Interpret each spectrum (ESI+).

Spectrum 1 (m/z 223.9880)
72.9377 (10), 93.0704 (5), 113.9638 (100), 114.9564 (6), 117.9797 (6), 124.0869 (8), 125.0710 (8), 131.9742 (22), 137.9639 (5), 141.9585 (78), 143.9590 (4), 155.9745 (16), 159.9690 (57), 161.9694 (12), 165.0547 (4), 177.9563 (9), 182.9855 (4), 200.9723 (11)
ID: Reads as inorganic or metal-containing ion. Estimated probability 0.80. It comes off at 311 s.

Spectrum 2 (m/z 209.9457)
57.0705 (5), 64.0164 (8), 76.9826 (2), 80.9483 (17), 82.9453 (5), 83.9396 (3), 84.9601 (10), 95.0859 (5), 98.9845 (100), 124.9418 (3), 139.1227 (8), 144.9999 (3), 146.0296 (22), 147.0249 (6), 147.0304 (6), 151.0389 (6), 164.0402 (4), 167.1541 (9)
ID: No formula scored well. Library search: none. It comes off at 314 s.

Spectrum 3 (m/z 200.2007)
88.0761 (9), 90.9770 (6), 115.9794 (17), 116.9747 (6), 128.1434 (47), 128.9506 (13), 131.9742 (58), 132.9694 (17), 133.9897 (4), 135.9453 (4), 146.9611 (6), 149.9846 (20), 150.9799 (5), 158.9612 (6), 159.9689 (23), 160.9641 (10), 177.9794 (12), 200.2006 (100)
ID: Composition C12H26NO+; not identified further. This scan alone may not settle the call. Much of the strong signal is not assigned to this ion. It comes off at 307 s.

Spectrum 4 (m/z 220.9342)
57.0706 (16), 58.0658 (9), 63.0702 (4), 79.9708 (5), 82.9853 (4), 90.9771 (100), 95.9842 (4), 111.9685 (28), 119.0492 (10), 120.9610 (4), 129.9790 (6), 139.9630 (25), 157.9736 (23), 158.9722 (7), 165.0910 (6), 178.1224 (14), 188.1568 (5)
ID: Reads as inorganic or metal-containing ion. Estimated probability 0.80. It comes off at 317 s.

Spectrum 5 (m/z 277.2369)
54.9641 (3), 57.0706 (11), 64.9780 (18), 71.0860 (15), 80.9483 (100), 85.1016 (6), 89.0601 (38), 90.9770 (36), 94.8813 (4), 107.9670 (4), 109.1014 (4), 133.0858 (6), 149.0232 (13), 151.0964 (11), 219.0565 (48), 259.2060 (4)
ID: Composition C15H33O4+; not identified further. Much of the strong signal is not assigned to this ion. It comes off at 302 s.

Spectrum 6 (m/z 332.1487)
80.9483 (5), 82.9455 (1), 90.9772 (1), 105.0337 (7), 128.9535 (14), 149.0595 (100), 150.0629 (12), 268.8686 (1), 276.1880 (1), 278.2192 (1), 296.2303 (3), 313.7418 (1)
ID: Best ion formula, uncertain: C18H22NO5+. This scan alone may not settle the call. Estimated probability 0.87. It comes off at 300 s.
Peaks: 105.0337: C7H5O+; 149.0595: C9H9O2+

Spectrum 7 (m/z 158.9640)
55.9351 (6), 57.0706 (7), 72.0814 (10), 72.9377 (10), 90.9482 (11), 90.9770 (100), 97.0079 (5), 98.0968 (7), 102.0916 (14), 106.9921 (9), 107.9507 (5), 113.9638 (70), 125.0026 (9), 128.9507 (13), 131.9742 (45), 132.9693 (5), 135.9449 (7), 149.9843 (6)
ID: Reads as inorganic or metal-containing ion. Estimated probability 0.80. It comes off at 318 s.

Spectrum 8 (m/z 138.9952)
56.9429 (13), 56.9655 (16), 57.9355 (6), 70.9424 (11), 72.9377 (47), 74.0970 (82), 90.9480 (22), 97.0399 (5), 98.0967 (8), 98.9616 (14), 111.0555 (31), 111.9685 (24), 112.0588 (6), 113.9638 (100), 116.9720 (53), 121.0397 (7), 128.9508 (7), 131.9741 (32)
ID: Reads as inorganic or metal-containing ion. Estimated probability 0.80. It comes off at 311 s.

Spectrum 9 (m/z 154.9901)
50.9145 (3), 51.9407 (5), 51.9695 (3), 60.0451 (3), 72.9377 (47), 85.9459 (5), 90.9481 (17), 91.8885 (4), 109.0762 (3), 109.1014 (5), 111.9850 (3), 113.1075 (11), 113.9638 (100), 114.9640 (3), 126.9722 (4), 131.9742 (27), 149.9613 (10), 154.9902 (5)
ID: Reads as inorganic or metal-containing ion. Estimated probability 0.80. It comes off at 318 s.

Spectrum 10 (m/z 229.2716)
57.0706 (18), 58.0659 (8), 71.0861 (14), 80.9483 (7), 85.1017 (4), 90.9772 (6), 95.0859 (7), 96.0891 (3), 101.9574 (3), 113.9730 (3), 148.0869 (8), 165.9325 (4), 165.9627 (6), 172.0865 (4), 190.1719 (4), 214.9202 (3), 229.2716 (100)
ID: No formula scored well. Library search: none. It comes off at 309 s.

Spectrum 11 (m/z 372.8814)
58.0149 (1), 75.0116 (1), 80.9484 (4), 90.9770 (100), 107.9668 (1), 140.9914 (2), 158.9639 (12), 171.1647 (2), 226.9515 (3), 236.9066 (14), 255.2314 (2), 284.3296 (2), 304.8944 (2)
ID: Reads as inorganic or metal-containing ion. Estimated probability 0.80. It comes off at 306 s.

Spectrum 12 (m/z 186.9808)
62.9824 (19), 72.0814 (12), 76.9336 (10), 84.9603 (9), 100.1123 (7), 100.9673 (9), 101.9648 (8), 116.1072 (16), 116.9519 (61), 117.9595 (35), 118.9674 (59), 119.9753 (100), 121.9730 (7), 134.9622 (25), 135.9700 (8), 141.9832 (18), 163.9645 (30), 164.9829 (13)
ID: Reads as inorganic or metal-containing ion. Estimated probability 0.80. It comes off at 304 s.

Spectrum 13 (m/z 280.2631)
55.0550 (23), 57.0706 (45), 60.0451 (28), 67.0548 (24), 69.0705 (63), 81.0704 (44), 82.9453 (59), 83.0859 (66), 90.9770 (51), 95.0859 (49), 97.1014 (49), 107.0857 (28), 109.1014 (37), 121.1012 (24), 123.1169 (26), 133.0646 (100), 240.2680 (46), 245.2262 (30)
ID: Composition C18H34NO+; not identified further. Estimated probability 1.00. It comes off at 310 s.
Peaks: 55.0550: C4H7+; 57.0706: C4H9+; 60.0451: C2H6NO+; 67.0548: C5H7+; 69.0705: C5H9+; 81.0704: C6H9+; 83.0859: C6H11+; 95.0859: C7H11+; 97.1014: C7H13+; 107.0857: C8H11+; 109.1014: C8H13+; 121.1012: C9H13+; 123.1169: C9H15+; 245.2262: C18H29+

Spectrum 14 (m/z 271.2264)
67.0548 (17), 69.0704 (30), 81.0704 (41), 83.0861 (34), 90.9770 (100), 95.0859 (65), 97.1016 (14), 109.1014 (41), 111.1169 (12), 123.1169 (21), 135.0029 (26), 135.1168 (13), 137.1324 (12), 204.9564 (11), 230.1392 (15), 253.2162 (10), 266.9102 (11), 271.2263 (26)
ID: Best ion formula, uncertain: C16H31O3+. This scan alone may not settle the call. Estimated probability 0.79. It comes off at 320 s.
Peaks: 67.0548: C5H7+; 69.0704: C5H9+; 81.0704: C6H9+; 83.0861: C6H11+; 95.0859: C7H11+; 97.1016: C7H13+; 109.1014: C8H13+; 111.1169: C8H15+; 123.1169: C9H15+; 135.1168: C10H15+; 137.1324: C10H17+; 253.2162: C16H29O2+; 271.2263: C16H31O3+ precursor

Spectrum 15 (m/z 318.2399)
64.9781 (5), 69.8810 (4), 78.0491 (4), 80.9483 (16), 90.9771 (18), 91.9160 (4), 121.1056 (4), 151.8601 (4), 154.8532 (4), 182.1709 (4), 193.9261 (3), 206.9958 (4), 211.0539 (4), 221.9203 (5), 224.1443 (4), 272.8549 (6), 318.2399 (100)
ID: Composition C18H33NNaO2+; not identified further. This ion alone may not settle the call. It comes off at 317 s.

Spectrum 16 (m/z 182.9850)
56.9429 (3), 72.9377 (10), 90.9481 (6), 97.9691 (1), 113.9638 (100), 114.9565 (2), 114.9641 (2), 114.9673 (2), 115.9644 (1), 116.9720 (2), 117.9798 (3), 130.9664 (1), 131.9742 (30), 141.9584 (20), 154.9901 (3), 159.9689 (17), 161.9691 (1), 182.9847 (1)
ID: Reads as inorganic or metal-containing ion. Estimated probability 0.80. It comes off at 311 s.

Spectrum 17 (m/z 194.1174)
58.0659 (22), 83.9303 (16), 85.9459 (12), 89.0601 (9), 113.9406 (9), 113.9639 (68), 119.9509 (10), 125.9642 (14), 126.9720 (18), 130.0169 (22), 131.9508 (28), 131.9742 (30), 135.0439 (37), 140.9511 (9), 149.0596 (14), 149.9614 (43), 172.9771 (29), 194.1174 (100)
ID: Composition C11H16NO2+; not identified further. This scan alone may not settle the call. Much of the strong signal is not assigned to this ion. It comes off at 309 s.

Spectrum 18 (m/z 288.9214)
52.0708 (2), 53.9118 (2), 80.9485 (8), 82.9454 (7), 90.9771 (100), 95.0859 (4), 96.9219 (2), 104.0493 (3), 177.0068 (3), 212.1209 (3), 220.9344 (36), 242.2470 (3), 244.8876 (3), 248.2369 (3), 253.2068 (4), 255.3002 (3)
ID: Reads as inorganic or metal-containing ion. Estimated probability 0.80. It comes off at 305 s.

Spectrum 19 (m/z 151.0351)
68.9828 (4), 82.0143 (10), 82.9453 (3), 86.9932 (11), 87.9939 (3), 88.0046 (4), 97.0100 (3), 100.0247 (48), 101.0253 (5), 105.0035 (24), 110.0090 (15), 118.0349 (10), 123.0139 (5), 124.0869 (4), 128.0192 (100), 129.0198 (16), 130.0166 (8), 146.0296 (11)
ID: Probably not a sample metabolite as such: magnesium adduct ion, MgC5H7N2O2+. Estimated probability 0.79. It comes off at 311 s.

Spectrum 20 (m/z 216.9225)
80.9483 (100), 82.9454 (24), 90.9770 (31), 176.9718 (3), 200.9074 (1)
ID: Probably not a sample metabolite as such: salt cluster ion, C2O2ClF3Na3+. Estimated probability 0.97. It comes off at 314 s.

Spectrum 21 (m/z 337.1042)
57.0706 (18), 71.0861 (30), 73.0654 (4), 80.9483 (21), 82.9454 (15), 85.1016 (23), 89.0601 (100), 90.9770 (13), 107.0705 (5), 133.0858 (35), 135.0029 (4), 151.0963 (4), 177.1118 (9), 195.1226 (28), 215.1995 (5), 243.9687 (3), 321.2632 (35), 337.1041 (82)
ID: Best ion formula, uncertain: C18H18NaO5+. This ion alone may not settle the call. Estimated probability 0.83. It comes off at 300 s.
Peaks: 57.0706: C4H9+; 71.0861: C5H11+; 73.0654: C4H9O+; 85.1016: C6H13+; 107.0705: C4H11O3+; 337.1041: C18H18NaO5+ precursor

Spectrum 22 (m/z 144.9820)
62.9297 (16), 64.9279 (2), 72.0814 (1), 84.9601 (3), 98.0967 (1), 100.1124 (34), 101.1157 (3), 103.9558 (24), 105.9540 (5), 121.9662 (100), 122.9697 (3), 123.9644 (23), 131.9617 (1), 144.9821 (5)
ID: Reads as inorganic or metal-containing ion. Estimated probability 0.80. It comes off at 319 s.

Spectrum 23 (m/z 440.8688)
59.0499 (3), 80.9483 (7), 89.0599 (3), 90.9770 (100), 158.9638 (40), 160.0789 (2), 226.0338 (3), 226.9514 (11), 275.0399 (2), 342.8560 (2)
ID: Reads as inorganic or metal-containing ion. Estimated probability 0.80. It comes off at 302 s.

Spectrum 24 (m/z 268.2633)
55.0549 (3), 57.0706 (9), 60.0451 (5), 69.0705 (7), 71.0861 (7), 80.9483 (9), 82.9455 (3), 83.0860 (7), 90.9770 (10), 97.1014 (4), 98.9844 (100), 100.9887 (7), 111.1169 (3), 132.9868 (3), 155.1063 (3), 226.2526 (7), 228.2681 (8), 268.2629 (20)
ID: Best ion formula, uncertain: C17H34NO+. This scan alone may not settle the call. Much of the strong signal is not assigned to this ion. It comes off at 314 s.

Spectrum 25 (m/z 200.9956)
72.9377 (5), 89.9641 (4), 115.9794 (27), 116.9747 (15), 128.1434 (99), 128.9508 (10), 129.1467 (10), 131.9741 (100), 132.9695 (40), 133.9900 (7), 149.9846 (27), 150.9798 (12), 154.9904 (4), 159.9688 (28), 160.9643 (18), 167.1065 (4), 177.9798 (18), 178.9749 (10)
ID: Reads as inorganic or metal-containing ion. Estimated probability 0.80. It comes off at 315 s.

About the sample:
Sample origin: Homo sapiens
Acquired on: Q Exactive
Material: blood plasma
Project: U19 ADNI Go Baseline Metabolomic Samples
